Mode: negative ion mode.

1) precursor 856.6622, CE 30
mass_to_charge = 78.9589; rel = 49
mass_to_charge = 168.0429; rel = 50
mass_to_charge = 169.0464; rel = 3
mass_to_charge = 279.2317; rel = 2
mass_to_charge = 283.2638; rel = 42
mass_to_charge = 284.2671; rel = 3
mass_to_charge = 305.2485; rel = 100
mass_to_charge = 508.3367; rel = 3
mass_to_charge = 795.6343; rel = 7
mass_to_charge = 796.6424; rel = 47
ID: Likely the lipid SM 42:3;O2 (C47H91N2O6P, [M+HCOO]-). The selected precursor is its M+1 isotope peak. The spectrum may be mixed. RT = 1182 s

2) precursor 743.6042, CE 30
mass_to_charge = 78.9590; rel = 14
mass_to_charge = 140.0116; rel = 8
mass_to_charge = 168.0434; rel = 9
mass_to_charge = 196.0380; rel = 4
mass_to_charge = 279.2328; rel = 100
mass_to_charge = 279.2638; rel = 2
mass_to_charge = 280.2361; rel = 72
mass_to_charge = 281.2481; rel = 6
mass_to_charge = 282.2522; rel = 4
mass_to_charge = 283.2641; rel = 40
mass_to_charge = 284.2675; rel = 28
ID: Tentative composition C42H84N2O6P-. This ion alone may not settle the call. The spectrum may be mixed. RT = 1184 s.
Peak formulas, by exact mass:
m/z 78.9590 O3P-
m/z 140.0116 C2H7NO4P-
m/z 168.0434 C4H11NO4P-
m/z 196.0380 C5H11NO5P-
m/z 279.2328 C18H31O2-
m/z 281.2481 C18H33O2-
m/z 283.2641 C18H35O2-

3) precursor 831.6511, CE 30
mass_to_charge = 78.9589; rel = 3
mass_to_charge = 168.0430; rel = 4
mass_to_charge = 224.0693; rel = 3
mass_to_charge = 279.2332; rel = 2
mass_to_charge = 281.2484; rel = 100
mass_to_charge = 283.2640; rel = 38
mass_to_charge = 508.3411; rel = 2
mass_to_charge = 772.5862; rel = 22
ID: Tentative composition C54H87O6-. The spectrum may be mixed. RT = 1184 s.
Peak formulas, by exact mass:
m/z 281.2484 C18H33O2-
m/z 283.2640 C18H35O2-

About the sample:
Instrument: Thermo Q Exactive Orbitrap
Study design: Heart lipidomics of wild type and CHCHD10 S55L heterozygous knock-in mice fed a control or high fat diet from in utero until 75 days. The study tests how high fat diet alters the heart lipid profile in mutant versus wild type mice.
Preparation in this study: Heart tissue (15 mg) extracted with 90% isopropanol, dried, reconstituted in acetonitrile/isopropanol/water with Splash Lipidomix standards. C18 reversed-phase UHPLC, Q Exactive Orbitrap, data-dependent MS/MS, positive and negative mode in separate runs.
Run type: pooled QC
Method: negative mode
This injection: treatment: Control Diet; material: Heart
Title: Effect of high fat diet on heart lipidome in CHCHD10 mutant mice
